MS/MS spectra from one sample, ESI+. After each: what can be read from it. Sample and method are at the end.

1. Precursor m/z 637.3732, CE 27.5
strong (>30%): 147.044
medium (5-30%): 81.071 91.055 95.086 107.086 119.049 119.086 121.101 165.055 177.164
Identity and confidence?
Tentative composition C38H53O8+. Estimated probability 0.60.
Assigned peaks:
  81.071: C6H9+
  91.055: C7H7+
  95.086: C7H11+
  107.086: C8H11+
  119.049: C8H7O+
  119.086: C9H11+
  121.101: C9H13+
  147.044: C9H7O2+
  165.055: C9H9O3+
  177.164: C13H21+

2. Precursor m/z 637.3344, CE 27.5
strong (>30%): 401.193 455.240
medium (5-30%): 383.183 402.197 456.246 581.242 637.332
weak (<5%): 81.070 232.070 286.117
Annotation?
Tentative composition C35H50NaO9+. Estimated probability 0.60.
Assigned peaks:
  383.183: C21H28NaO5+
  401.193: C21H30NaO6+
  455.240: C25H36NaO6+
  637.332: precursor

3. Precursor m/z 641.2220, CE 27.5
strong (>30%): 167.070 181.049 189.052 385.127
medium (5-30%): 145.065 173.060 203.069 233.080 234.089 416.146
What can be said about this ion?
Likely formula C33H36O13 ([M+H]+, ion C33H37O13+). Estimated probability 0.76.
Assigned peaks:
  145.065: C10H9O+
  167.070: C9H11O3+
  173.060: C11H9O2+
  181.049: C9H9O4+
  233.080: C13H13O4+
  234.089: C13H14O4+•
  385.127: C21H21O7+
  416.146: C22H24O8+•

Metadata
Species named by the depositors: Callistemon rigidus
Mass spectrometer: Q Exactive
Dataset: Reference metabolome of Callistemon rigidus, several tissues, redundant spectra removed
